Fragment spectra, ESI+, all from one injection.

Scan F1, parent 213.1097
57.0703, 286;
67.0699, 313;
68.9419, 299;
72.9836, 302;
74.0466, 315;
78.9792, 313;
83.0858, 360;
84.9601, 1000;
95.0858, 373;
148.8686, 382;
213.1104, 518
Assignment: The ion is C9H18NaO4+. Another ion of the same compound would help confirm this. Some main peaks are unassigned, so the spectrum may be mixed. RT = 566 s Energy setting: 35.

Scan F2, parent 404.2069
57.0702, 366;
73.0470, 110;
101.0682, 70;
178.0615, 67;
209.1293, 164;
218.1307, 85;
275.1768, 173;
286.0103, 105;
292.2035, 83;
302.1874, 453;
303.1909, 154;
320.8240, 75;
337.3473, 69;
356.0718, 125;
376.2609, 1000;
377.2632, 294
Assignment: The ion is C22H30NO6+. This scan alone may not settle the call. The spectrum may be mixed. RT = 566 s Energy setting: 35.

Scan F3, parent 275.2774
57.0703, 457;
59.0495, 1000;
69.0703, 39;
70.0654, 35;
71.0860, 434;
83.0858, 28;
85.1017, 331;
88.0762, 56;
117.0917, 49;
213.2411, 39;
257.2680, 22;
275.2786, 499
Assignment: The ion is C16H36NO2+. What was isolated is the M+1 isotope of that ion. The spectrum may be mixed. RT = 568 s Energy setting: 35.

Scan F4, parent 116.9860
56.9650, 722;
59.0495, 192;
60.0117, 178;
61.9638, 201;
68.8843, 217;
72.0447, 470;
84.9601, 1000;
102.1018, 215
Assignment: Likely inorganic or metal-containing ion. RT = 571 s Energy setting: 35.

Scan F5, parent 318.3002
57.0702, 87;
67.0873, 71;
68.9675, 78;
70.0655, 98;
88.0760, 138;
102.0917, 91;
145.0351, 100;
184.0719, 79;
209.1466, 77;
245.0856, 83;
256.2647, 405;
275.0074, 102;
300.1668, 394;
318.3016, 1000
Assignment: Tentative composition C18H40NO3+. RT = 571 s Energy setting: 35.

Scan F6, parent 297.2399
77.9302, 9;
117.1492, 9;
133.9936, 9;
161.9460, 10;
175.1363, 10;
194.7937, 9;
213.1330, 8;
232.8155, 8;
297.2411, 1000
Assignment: The ion is C16H34NaO3+. Another ion of the same compound would help confirm this. RT = 571 s Energy setting: 35.

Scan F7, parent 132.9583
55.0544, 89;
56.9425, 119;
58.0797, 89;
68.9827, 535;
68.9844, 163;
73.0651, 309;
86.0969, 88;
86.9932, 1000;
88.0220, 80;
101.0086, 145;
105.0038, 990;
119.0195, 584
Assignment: Formula: undetermined. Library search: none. RT = 571 s Energy setting: 35.

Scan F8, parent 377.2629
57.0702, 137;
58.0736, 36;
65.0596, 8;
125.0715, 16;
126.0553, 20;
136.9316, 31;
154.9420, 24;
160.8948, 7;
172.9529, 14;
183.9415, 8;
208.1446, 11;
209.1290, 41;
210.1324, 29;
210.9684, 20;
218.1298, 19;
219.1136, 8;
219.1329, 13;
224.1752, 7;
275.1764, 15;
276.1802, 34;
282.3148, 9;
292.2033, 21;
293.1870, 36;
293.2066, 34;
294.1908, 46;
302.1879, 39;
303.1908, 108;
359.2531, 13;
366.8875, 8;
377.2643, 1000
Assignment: The ion is C21H34N3O3+. What was isolated is the M+1 isotope of that ion. RT = 572 s Energy setting: 35.

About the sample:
Organism: Vibrio cholerae
Instrument: Thermo Fusion Orbitrap
Run details: method: rp pos; strain: N16961 background; material: bacterial cells; factor: mutanat; sample source: Bacterial origin
Dataset: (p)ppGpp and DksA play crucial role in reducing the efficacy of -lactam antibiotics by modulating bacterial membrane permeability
